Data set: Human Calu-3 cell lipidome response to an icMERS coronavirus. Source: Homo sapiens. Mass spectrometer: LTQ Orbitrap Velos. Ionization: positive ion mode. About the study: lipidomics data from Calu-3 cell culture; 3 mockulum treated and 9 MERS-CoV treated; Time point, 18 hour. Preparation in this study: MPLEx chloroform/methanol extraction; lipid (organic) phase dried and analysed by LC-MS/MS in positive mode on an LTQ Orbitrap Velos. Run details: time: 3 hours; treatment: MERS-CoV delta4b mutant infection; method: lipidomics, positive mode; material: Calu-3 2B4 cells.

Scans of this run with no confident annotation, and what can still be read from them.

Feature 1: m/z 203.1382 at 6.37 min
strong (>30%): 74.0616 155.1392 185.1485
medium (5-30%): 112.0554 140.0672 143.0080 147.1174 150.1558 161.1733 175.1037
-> Ion formula probably C9H19N2O3+. This scan alone may not settle the call. Much of the strong signal is not assigned to this ion.

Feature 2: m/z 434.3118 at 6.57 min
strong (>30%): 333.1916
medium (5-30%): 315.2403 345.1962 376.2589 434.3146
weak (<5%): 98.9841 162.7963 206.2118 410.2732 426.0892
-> Unknown.

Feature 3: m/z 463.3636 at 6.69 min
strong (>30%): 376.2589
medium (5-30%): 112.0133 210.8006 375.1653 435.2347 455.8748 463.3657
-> Tentative formulas, best first: C26H47N4O3+ (53% of fragment height).

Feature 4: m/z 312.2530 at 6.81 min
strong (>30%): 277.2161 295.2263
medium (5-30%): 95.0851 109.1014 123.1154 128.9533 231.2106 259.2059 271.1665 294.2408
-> Ion formula C18H34NO3+; adduct and structure open. This scan alone may not settle the call. Estimated probability 0.92.
Assigned peaks: 95.0851: C7H11+; 109.1014: C8H13+; 231.2106: C17H27+ (loss of CH7NO3); 259.2059: C18H27O+ (loss of 2 H2O + NH3); 277.2161: C18H29O2+ (loss of H2O + NH3); 295.2263: C18H31O3+ (loss of NH3)

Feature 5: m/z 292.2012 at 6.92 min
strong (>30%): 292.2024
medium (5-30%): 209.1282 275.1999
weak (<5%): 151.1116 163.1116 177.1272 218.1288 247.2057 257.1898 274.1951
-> C16H26N3O2+; most likely C16H25N3O2 as [M+H]+. No structure assigned. Estimated probability 0.88.
Assigned peaks: 151.1116: C10H15O+ (loss of C6H11N3O); 163.1116: C11H15O+ (loss of C5H11N3O); 177.1272: C12H17O+ (loss of C4H9N3O); 209.1282: C11H17N2O2+ (loss of C5H9N); 218.1288: C12H16N3O+ (loss of C4H10O); 275.1999: C16H25N3O+•; 292.2024: C16H26N3O2+ precursor

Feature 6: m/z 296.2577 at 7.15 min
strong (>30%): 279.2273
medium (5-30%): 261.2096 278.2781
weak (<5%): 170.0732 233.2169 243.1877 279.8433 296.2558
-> Ion formula C18H34NO2+; adduct and structure open. This scan alone may not settle the call.

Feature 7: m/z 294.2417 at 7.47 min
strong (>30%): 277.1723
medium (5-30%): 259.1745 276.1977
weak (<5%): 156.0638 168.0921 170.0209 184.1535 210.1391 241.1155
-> Ion formula C18H32NO2+; adduct and structure open. This scan alone may not settle the call. Much of the strong signal is not assigned to this ion.

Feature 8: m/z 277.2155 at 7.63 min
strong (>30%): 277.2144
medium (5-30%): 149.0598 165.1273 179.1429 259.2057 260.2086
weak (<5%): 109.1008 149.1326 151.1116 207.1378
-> Ion formula C18H29O2+; adduct and structure open. Estimated probability 1.00.
Assigned peaks: 109.1008: C8H13+ (loss of C10H16O2); 149.0598: C9H9O2+ (loss of C9H20); 149.1326: C11H17+ (loss of C7H12O2); 151.1116: C10H15O+ (loss of C8H14O); 165.1273: C11H17O+ (loss of C7H12O); 179.1429: C12H19O+ (loss of C6H10O); 207.1378: C13H19O2+ (loss of C5H10); 259.2057: C18H27O+ (loss of H2O); 277.2144: C18H29O2+ precursor

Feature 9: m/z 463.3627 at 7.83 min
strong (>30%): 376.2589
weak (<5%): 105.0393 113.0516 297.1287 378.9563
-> Tentative formulas, best first: C26H47N4O3+ (63% of fragment height).

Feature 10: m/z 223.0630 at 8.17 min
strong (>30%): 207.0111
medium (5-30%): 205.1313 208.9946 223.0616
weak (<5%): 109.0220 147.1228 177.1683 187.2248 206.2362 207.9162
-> Likely siloxane background ion. This scan alone may not settle the call. Estimated probability 0.93.

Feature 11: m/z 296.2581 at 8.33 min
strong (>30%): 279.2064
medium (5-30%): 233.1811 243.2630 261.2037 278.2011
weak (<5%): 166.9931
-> Ion formula C18H34NO2+; adduct and structure open. This scan alone may not settle the call. Much of the strong signal is not assigned to this ion.

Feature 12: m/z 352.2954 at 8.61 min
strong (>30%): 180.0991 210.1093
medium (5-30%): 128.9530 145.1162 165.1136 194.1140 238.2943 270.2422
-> Ion formula probably C20H38N3O2+. This scan alone may not settle the call.

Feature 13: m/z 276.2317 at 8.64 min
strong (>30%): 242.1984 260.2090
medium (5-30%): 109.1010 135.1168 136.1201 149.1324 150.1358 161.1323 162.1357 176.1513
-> Ion formula C18H30NO+; adduct and structure open. This scan alone may not settle the call. Much of the strong signal is not assigned to this ion.

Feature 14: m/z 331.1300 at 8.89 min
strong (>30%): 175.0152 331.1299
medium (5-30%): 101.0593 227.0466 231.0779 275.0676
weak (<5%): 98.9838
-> Ion formula probably C15H24O6P+. Estimated probability 0.50.
Assigned peaks: 101.0593: C5H9O2+; 175.0152: C6H8O4P+ (loss of C9H16O2); 227.0466: C10H12O4P+ (loss of C5H12O2); 231.0779: C10H16O4P+ (loss of C5H8O2); 275.0676: C11H16O6P+ (loss of C4H8); 331.1299: C15H24O6P+ precursor
Structure candidates for C15H23O6P [M+H]+, most likely first: CCCCOP(=O)(OCC1(CO)COC1)Oc1ccccc1 (in silico) (0.15); other (0.85)

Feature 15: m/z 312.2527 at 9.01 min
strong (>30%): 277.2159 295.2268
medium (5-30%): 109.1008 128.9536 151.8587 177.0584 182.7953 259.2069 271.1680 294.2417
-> Ion formula C18H34NO3+; adduct and structure open. This scan alone may not settle the call. Estimated probability 0.98.
Assigned peaks: 109.1008: C8H13+; 277.2159: C18H29O2+ (loss of H2O + NH3); 294.2417: C18H32NO2+ (loss of H2O); 295.2268: C18H31O3+ (loss of NH3)
